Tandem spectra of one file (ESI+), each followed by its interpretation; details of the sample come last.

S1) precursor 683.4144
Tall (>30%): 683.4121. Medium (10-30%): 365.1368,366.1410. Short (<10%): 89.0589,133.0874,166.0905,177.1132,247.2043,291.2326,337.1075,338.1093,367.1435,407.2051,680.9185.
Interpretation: Candidate ion formulas, none certain: C40H59O9+, score 0.12. Small ions: 89.0589 C4H9O2+. Often a marker: 89.0589 (polyethylene glycol unit); isomers are possible. Elutes at 7.0 min.

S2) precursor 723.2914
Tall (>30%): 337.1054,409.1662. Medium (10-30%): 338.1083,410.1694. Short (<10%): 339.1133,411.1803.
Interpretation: Candidate ion formulas, none certain: C29H47N4O17+, score 0.10. Elutes at 5.7 min.

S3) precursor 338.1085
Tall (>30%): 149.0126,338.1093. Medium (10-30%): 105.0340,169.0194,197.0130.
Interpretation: Best ion formula, uncertain: C18H18NaO5+. What was isolated is the M+1 isotope of that ion. Elutes at 3.1 min.

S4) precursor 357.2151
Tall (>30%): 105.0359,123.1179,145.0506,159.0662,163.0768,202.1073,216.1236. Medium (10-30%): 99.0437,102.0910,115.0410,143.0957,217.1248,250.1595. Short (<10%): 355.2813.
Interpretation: Small ions: 123.1179 C9H15+. Elutes at 3.5 min.

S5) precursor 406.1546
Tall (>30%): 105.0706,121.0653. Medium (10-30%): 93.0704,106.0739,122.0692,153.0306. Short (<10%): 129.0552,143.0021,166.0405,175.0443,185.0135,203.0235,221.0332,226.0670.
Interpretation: Unknown. Elutes at 5.4 min.

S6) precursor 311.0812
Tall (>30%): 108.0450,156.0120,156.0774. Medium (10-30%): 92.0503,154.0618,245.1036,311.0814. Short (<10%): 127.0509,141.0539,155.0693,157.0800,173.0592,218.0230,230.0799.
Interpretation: Likely Sulfadimethoxine, COc1cc(NS(=O)(=O)c2ccc(N)cc2)nc(OC)n1 (C12H14N4O4S, [M+H]+). Elutes at 3.9 min.
Possible structures for C12H14N4O4S [M+H]+ (probability): Sulfadimethoxine, COc1cc(NS(=O)(=O)c2ccc(N)cc2)nc(OC)n1 79% | sulphamoprine, COc1cc(OC)nc(NS(=O)(=O)c2ccc(N)cc2)n1 9% | Sulfadoxine, COc1ncnc(NS(=O)(=O)c2ccc(N)cc2)c1OC 5% | something else 7%
Peaks: 92.0503 C6H6N+ | 108.0450 C6H6NO+ | 154.0618 C6H8N3O2+ | 156.0120 C6H6NO2S+ | 156.0774 C6H10N3O2+ | 218.0230 C6H8N3O4S+ (loss of C6H7N) | 245.1036 C12H13N4O2+ (loss of H2O2S) | 311.0814 C12H15N4O4S+ (precursor)

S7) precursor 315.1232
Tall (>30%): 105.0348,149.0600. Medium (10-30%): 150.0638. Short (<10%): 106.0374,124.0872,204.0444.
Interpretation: Tentatively Diethylene glycol dibenzoate, O=C(OCCOCCOC(=O)c1ccccc1)c1ccccc1 (C18H18O5, [M+H]+). Elutes at 3.7 min.
Possible structures for C18H18O5 [M+H]+ (probability): Diethylene glycol dibenzoate, O=C(OCCOCCOC(=O)c1ccccc1)c1ccccc1 56% | something else 44%
Peaks: 105.0348 C7H5O+ | 149.0600 C9H9O2+

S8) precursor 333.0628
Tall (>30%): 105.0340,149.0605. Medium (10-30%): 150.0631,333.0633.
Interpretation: Likely Sulfadimethoxine, COc1cc(NS(=O)(=O)c2ccc(N)cc2)nc(OC)n1 (C12H14N4O4S, [M+Na]+). Class: Benzene and substituted derivatives. Another ion of the same compound would help confirm this. Elutes at 3.9 min.
Peaks: 105.0340 C7H5O+ | 149.0605 C9H9O2+ | 333.0633 C12H14N4NaO4S+ (precursor)

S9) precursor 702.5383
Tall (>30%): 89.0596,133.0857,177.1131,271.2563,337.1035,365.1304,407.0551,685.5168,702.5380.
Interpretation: Best ion formula, uncertain: C35H76NO12+. Elutes at 7.3 min.
Possible structures for C35H72O12 [M+NH4]+ (probability): CCCCCCCCCCCCCOCCOCCOCCOCCOCCOCCOCCOCCOCCOCCOCCO 38% | CC(C)CCCCCCCCCCOCCOCCOCCOCCOCCOCCOCCOCCOCCOCCOCCO 3% | something else 59%
Peaks: 89.0596 C4H9O2+ | 133.0857 C6H13O3+ | 177.1131 C8H17O4+ | 685.5168 C35H73O12+ (loss of NH3) | 702.5380 C35H76NO12+ (precursor)

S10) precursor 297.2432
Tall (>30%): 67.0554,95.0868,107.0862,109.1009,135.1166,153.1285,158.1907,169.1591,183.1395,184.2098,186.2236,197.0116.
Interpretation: The ion is C18H33O3+. This scan alone may not settle the call. Elutes at 7.1 min.
Peaks: 67.0554 C5H7+ | 95.0868 C7H11+ | 107.0862 C8H11+ | 109.1009 C8H13+ | 135.1166 C10H15+ | 153.1285 C10H17O+ | 169.1591 C11H21O+ | 183.1395 C11H19O2+

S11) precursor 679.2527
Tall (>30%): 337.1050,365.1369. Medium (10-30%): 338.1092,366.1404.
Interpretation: Candidate ion formulas, none certain: C40H39O10+, score 0.14. Elutes at 6.8 min.

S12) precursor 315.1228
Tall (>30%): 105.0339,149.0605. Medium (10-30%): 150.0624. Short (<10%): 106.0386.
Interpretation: [M+H]+ of C18H18O5; probably Diethylene glycol dibenzoate, O=C(OCCOCCOC(=O)c1ccccc1)c1ccccc1 or a near isomer. Elutes at 7.1 min.
Possible structures for C18H18O5 [M+H]+ (probability): Diethylene glycol dibenzoate, O=C(OCCOCCOC(=O)c1ccccc1)c1ccccc1 42% | something else 58%
Peaks: 105.0339 C7H5O+ | 149.0605 C9H9O2+

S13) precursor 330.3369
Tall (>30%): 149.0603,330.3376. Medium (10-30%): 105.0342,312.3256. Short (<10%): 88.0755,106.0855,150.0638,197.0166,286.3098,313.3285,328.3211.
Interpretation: The ion is C20H44NO2+. Elutes at 6.8 min.

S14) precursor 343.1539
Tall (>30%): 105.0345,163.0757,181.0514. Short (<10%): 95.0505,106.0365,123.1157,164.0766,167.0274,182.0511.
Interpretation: Tentatively Di(propylene glycol) dibenzoate, CC(COCC(C)OC(=O)c1ccccc1)OC(=O)c1ccccc1 (C20H22O5, [M+H]+). Elutes at 3.3 min.
Possible structures for C20H22O5 [M+H]+ (probability): Di(propylene glycol) dibenzoate, CC(COCC(C)OC(=O)c1ccccc1)OC(=O)c1ccccc1 59% | 2-(2-benzoyloxypropoxy)propyl benzoate, CC(COC(=O)c1ccccc1)OCC(C)OC(=O)c1ccccc1 11% | 3-(3-benzoyloxypropoxy)propyl benzoate, O=C(OCCCOCCCOC(=O)c1ccccc1)c1ccccc1 10% | 2-(1-benzoyloxypropan-2-yloxy)propyl benzoate, CC(COC(=O)c1ccccc1)OC(C)COC(=O)c1ccccc1 9% | something else 11%
Peaks: 105.0345 C7H5O+ | 123.1157 C9H15+ | 163.0757 C10H11O2+ | 181.0514 C9H9O4+

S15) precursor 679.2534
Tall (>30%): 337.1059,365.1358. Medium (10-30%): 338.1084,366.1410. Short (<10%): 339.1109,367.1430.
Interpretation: Candidate ion formulas, none certain: C40H39O10+, score 0.19. Elutes at 5.6 min.

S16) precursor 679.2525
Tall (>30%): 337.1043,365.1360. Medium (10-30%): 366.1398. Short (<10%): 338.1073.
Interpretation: Candidate ion formulas, none certain: C40H39O10+, score 0.21. Elutes at 5.0 min.

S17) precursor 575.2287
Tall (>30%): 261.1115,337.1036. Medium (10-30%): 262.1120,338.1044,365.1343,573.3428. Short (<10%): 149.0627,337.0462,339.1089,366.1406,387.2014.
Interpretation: Best ion formula, uncertain: C31H36NaO9+. This scan alone may not settle the call. Elutes at 4.7 min.
Peaks: 337.1036 C18H18NaO5+ | 365.1343 C20H22NaO5+

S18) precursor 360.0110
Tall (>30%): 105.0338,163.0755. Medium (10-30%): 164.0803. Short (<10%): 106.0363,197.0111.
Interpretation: Candidate ion formulas, none certain: C15H10N3O4S2+, score 0.26. Elutes at 6.7 min.

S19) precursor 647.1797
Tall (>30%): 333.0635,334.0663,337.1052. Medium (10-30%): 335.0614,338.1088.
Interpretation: Candidate ion formulas, none certain: C27H35O18+, score 0.36; C34H31O13+, score 0.14. Elutes at 3.9 min.

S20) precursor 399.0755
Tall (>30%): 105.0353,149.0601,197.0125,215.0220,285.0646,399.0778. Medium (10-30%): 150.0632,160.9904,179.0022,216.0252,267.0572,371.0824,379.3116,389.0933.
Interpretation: Candidate ion formulas, none certain: C18H15N4O5S+, score 0.10. Precursor loses CO to 371.0824. Elutes at 6.0 min.

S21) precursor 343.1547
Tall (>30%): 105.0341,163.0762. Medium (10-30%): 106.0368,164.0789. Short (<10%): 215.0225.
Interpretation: Tentatively Di(propylene glycol) dibenzoate, CC(COCC(C)OC(=O)c1ccccc1)OC(=O)c1ccccc1 (C20H22O5, [M+H]+). Elutes at 4.9 min.
Possible structures for C20H22O5 [M+H]+ (probability): Di(propylene glycol) dibenzoate, CC(COCC(C)OC(=O)c1ccccc1)OC(=O)c1ccccc1 61% | 2-(2-benzoyloxypropoxy)propyl benzoate, CC(COC(=O)c1ccccc1)OCC(C)OC(=O)c1ccccc1 11% | 3-(3-benzoyloxypropoxy)propyl benzoate, O=C(OCCCOCCCOC(=O)c1ccccc1)c1ccccc1 10% | 2-(1-benzoyloxypropan-2-yloxy)propyl benzoate, CC(COC(=O)c1ccccc1)OC(C)COC(=O)c1ccccc1 9% | something else 9%
Peaks: 105.0341 C7H5O+ | 163.0762 C10H11O2+

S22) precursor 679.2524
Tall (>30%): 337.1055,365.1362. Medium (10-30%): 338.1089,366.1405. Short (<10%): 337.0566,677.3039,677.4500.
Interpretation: Candidate ion formulas, none certain: C40H39O10+, score 0.11. Elutes at 7.3 min.

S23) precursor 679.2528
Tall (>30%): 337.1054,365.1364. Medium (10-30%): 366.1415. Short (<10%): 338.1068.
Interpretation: Candidate ion formulas, none certain: C40H39O10+, score 0.18. Elutes at 3.9 min.

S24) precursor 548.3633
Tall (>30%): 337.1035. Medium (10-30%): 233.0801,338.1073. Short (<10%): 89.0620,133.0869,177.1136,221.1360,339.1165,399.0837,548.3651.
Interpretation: Best ion formula, uncertain: C24H54NO12+. This scan alone may not settle the call. Much of the strong signal is not assigned to this ion. Elutes at 3.2 min.

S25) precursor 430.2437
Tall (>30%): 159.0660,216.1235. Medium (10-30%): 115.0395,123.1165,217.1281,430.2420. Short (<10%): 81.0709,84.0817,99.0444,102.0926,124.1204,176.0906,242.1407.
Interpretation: Likely COC(=O)CCC(=O)OCCN1C(C)(C)CC(OC(=O)CCC(=O)OC)CC1(C)C (C21H35NO8, [M+H]+). Elutes at 3.4 min.
Possible structures for C21H35NO8 [M+H]+ (probability): COC(=O)CCC(=O)OCCN1C(C)(C)CC(OC(=O)CCC(=O)OC)CC1(C)C 78% | something else 22%
Peaks: 99.0444 C5H7O2+ | 102.0926 C5H12NO+ | 115.0395 C5H7O3+ | 123.1165 C9H15+ | 159.0660 C7H11O4+ | 176.0906 C7H14NO4+ | 216.1235 C10H18NO4+ | 242.1407 C12H20NO4+ | 430.2420 C21H36NO8+ (precursor)

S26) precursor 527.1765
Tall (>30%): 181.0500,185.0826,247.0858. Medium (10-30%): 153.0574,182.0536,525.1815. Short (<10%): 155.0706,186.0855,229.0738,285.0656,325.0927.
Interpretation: Tentatively COc1cc(C(=O)OCC2OC(Oc3cc(OC)c(OC)c(OC)c3)C(O)C(O)C2O)cc(OC)c1O or a related isomer (C24H30O13, [M+H]+). Elutes at 3.8 min.
Possible structures for C24H30O13 [M+H]+ (probability): COc1cc(C(=O)OCC2OC(Oc3cc(OC)c(OC)c(OC)c3)C(O)C(O)C2O)cc(OC)c1O 12% | COc1cc(OC)c(OC2OC(COC(=O)c3cc(OC)c(O)c(OC)c3)C(O)C(O)C2O)c(OC)c1 (in silico) 4% | something else 84%
Peaks: 155.0706 C8H11O3+ | 181.0500 C9H9O4+ | 185.0826 C9H13O4+ | 229.0738 C10H13O6+ | 325.0927 C15H17O8+

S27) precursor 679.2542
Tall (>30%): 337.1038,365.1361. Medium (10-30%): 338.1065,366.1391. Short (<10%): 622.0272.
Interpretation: Best ion formula, uncertain: C38H40NaO10+. Another ion of the same compound would help confirm this. Elutes at 3.3 min.

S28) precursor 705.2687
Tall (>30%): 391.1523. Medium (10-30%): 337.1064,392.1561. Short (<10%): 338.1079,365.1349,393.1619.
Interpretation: Candidate ion formulas, none certain: C42H41O10+, score 0.14. Elutes at 6.4 min.

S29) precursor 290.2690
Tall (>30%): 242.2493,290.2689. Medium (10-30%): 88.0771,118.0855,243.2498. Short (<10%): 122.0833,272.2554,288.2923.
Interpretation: Ion C16H36NO3+, likely [M+H]+ of C16H35NO3; structure open. Class: Organonitrogen compounds. Elutes at 5.4 min.
Possible structures for C16H35NO3 [M+H]+ (probability): N,N-bis(2-hydroxyethyl)dodecan-1-amine oxide, CCCCCCCCCCCC[N+]([O-])(CCO)CCO 46% | something else 54%
Peaks: 88.0771 C4H10NO+ | 118.0855 C5H12NO2+ | 122.0833 C4H12NO3+ | 242.2493 C15H32NO+ (loss of CH4O2) | 290.2689 C16H36NO3+ (precursor)

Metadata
Acquired on: maXis
Study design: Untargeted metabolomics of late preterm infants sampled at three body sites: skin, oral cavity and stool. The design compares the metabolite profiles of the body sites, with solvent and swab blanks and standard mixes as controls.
Method: C18 RP-UPLC maXis Impact positive mode
Run type: blank
MassIVE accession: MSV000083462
